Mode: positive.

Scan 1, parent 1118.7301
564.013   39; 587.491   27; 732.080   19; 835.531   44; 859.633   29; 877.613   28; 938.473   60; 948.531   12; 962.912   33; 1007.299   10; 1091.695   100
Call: Best ion formula, uncertain: C60H96N9O11+. This ion alone may not settle the call. Retention time: 40.1 min. Energy setting: 35.

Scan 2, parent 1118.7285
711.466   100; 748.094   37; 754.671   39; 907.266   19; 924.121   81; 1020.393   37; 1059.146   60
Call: Best ion formula, uncertain: C60H96N9O11+. This ion alone may not settle the call. Much of the strong signal is not assigned to this ion. Retention time: 40.2 min. Energy setting: 35.

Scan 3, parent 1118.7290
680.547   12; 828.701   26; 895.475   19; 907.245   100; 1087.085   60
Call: Best ion formula, uncertain: C60H96N9O11+. This ion alone may not settle the call. Much of the strong signal is not assigned to this ion. Retention time: 40.2 min. Energy setting: 35.

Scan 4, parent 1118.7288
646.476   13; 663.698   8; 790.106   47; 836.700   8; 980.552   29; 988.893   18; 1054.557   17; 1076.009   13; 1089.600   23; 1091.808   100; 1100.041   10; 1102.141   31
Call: Best ion formula, uncertain: C60H96N9O11+. This ion alone may not settle the call. Much of the strong signal is not assigned to this ion. Retention time: 40.3 min. Energy setting: 35.

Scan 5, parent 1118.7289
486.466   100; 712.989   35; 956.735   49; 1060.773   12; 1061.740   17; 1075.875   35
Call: Best ion formula, uncertain: C60H96N9O11+. This ion alone may not settle the call. Retention time: 40.3 min. Energy setting: 35.

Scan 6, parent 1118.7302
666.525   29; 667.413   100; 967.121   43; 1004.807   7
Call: Best ion formula, uncertain: C60H96N9O11+. This ion alone may not settle the call. Retention time: 40.3 min. Energy setting: 35.

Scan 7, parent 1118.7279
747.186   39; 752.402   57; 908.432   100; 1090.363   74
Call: Best ion formula, uncertain: C60H96N9O11+. This ion alone may not settle the call. Much of the strong signal is not assigned to this ion. Retention time: 40.4 min. Energy setting: 35.

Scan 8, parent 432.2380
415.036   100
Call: Best ion formula, uncertain: C24H34NO6+. This scan alone may not settle the call. Much of the strong signal is not assigned to this ion. Retention time: 40.4 min. Energy setting: 35.

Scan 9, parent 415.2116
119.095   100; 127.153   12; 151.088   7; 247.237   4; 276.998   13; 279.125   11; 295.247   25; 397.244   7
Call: Best ion formula, uncertain: C24H31O6+. This ion alone may not settle the call. Much of the strong signal is not assigned to this ion. Retention time: 40.4 min. Energy setting: 35.

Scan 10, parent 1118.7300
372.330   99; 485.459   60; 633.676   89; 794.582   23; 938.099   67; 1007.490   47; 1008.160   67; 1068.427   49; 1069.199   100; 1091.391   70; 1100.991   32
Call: Best ion formula, uncertain: C60H96N9O11+. This ion alone may not settle the call. Much of the strong signal is not assigned to this ion. Retention time: 40.4 min. Energy setting: 35.

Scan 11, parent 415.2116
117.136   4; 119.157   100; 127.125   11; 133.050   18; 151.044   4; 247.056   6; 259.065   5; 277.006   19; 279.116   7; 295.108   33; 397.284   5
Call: Best ion formula, uncertain: C24H31O6+. This ion alone may not settle the call. Much of the strong signal is not assigned to this ion. Retention time: 40.4 min. Energy setting: 35.

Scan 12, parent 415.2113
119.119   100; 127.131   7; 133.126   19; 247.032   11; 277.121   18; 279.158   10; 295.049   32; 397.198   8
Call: Best ion formula, uncertain: C24H31O6+. This ion alone may not settle the call. Much of the strong signal is not assigned to this ion. Retention time: 40.5 min. Energy setting: 35.

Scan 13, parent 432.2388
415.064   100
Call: Best ion formula, uncertain: C24H34NO6+. This scan alone may not settle the call. Much of the strong signal is not assigned to this ion. Retention time: 40.5 min. Energy setting: 35.

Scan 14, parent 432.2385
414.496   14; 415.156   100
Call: Best ion formula, uncertain: C24H34NO6+. This scan alone may not settle the call. Much of the strong signal is not assigned to this ion. Retention time: 40.5 min. Energy setting: 35.

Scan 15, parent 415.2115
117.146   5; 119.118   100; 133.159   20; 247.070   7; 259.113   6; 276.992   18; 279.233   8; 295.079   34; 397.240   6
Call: Best ion formula, uncertain: C24H31O6+. This ion alone may not settle the call. Much of the strong signal is not assigned to this ion. Retention time: 40.5 min. Energy setting: 35.

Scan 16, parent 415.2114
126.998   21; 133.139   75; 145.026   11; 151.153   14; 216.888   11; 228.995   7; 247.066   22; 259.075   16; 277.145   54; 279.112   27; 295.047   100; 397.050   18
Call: Best ion formula, uncertain: C24H31O6+. This ion alone may not settle the call. Much of the strong signal is not assigned to this ion. Retention time: 40.5 min. Energy setting: 35.

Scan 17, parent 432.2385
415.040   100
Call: Best ion formula, uncertain: C24H34NO6+. This scan alone may not settle the call. Much of the strong signal is not assigned to this ion. Retention time: 40.5 min. Energy setting: 35.

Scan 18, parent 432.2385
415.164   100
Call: Best ion formula, uncertain: C24H34NO6+. This scan alone may not settle the call. Much of the strong signal is not assigned to this ion. Retention time: 40.6 min. Energy setting: 35.

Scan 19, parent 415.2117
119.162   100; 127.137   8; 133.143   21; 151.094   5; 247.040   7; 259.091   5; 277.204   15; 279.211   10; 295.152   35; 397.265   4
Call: Best ion formula, uncertain: C24H31O6+. This ion alone may not settle the call. Much of the strong signal is not assigned to this ion. Retention time: 40.6 min. Energy setting: 35.

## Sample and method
Species named by the depositors: Brassica oleracea var. capitata
Mass spectrometer: LTQ-FT (Thermo Fisher Scientific)
Sample: tissue: leaf; organism: Brassica oleracea var. capitata; cultivar: K7-705
Dataset: Comparison of leaf metabolites among cabbage varieties
Repository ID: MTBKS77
